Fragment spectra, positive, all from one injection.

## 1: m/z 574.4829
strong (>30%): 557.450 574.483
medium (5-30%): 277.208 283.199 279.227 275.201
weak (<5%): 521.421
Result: Composition C36H64NO4+; not identified further. A better scan would help confirm this. Elutes at 204 s.

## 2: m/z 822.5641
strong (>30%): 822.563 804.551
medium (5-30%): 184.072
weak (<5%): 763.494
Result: Probably PC 38:6;O, C46H80NO9P, as [M+H]+. Confidence 0.83. Elutes at 265 s.
Peak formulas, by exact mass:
804.551 C46H79NO8P+ (H2O lost)
822.563 precursor

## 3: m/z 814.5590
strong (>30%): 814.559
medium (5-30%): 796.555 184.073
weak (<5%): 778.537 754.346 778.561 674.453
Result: Tentative composition C44H81NO10P+. Likely class: Glycerophospholipids. Confidence 0.83. Elutes at 226 s.
Peak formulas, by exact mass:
184.073 C5H15NO4P+
778.537 C44H77NO8P+ (2 H2O lost)
796.555 C44H79NO9P+ (H2O lost)
814.559 precursor

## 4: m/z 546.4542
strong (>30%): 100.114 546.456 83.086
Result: Tentative composition C34H60NO4+. A better scan would help confirm this. Elutes at 328 s.

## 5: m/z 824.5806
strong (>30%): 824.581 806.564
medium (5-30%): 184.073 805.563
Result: Tentative composition C46H83NO9P+. A better scan would help confirm this. Elutes at 278 s.

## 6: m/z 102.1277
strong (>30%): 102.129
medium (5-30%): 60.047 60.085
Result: Tentative composition C6H16N+. Elutes at 258 s.

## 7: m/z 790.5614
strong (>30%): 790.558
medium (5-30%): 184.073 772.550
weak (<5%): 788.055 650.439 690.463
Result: Tentative composition C42H81NO10P+. Likely class: Glycerophospholipids. Confidence 0.90. Elutes at 216 s.
Peak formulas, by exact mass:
184.073 C5H15NO4P+
650.439 C33H65NO9P+
772.550 C42H79NO9P+ (H2O lost)
790.558 precursor

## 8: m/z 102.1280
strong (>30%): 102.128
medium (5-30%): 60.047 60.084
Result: Tentative composition C6H16N+. Elutes at 336 s.

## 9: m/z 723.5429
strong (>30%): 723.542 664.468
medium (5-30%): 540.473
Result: A weak lead: SM 34:2;O2, C39H77N2O6P, [M+Na]+. Confidence 0.55. Elutes at 315 s.
Peak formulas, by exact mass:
664.468 C36H68NNaO6P+ (C3H9N lost)
723.542 precursor

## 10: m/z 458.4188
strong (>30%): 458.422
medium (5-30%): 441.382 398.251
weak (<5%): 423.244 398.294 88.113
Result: Tentative composition C27H56NO4+. A better scan would help confirm this. Elutes at 303 s.

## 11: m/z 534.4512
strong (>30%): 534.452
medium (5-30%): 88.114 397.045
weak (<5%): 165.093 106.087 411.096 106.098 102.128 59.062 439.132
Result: Small ions: 106.098 C3H12N3O+, 106.087 C4H12NO2+, 102.128 C6H16N+. Elutes at 321 s.

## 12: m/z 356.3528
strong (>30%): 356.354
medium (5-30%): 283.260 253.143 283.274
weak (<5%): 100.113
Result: Likely formula C22H45NO2 ([M+H]+, ion C22H46NO2+). Elutes at 303 s.

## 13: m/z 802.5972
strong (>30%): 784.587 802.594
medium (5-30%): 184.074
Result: A weak lead: PC 36:2;O, C44H84NO9P, [M+H]+. A better scan would help confirm this. Confidence 0.71. Elutes at 307 s.
Peak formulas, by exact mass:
184.074 C5H15NO4P+
784.587 C44H83NO8P+ (H2O lost)
802.594 precursor

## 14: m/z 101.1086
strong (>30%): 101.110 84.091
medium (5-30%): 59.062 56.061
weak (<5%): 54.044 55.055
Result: Precursor loses C3H6 to 59.062. Small ions: 55.055 C4H7+. Elutes at 333 s.

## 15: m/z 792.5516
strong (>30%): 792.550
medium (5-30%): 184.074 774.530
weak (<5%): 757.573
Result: Likely formula C45H78NO8P ([M+H]+, ion C45H79NO8P+). Likely class: Glycerophospholipids. Confidence 0.82. Elutes at 339 s.
Peak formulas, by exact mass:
184.074 C5H15NO4P+
792.550 precursor

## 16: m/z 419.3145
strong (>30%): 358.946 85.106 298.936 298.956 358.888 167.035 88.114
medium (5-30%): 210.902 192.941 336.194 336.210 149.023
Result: Tentative composition C26H43O4+. Elutes at 262 s.

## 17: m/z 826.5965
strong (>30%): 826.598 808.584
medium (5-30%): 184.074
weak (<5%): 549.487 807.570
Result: Likely formula C46H84NO9P ([M+H]+, ion C46H85NO9P+). Confidence 0.75. Elutes at 302 s.
Peak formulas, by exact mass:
184.074 C5H15NO4P+
549.487 C35H65O4+
808.584 C46H83NO8P+ (H2O lost)
826.598 precursor

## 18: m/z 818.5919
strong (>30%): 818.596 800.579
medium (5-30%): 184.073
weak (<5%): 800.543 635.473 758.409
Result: A weak lead: PC 36:2;O2, C44H84NO10P, [M+H]+. Confidence 0.67. Elutes at 255 s.
Peak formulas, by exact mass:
184.073 C5H15NO4P+
800.579 C44H83NO9P+ (H2O lost)
818.596 precursor

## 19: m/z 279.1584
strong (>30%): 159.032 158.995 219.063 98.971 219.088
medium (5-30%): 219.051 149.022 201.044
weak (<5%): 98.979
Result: Likely calcium adduct ion: CaC10H27N2O4+. Confidence 0.73. Elutes at 217 s.

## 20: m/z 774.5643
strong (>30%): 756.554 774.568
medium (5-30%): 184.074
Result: A weak lead: PS O-36:2, C42H80NO9P, [M+H]+. Confidence 0.64. Elutes at 243 s.
Peak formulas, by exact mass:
184.074 C5H15NO4P+
756.554 C42H79NO8P+ (H2O lost)
774.568 precursor

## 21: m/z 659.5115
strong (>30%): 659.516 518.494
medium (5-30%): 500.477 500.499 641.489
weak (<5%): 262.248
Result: A weak lead: PE-Cer 34:2;O2, C36H71N2O6P, [M+H]+. Confidence 0.51. Elutes at 322 s.
Peak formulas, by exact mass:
518.494 C34H64NO2+
659.516 precursor

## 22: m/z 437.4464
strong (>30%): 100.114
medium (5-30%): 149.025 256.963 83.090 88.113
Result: Composition C28H57N2O+; not identified further. A better scan would help confirm this. Elutes at 272 s.

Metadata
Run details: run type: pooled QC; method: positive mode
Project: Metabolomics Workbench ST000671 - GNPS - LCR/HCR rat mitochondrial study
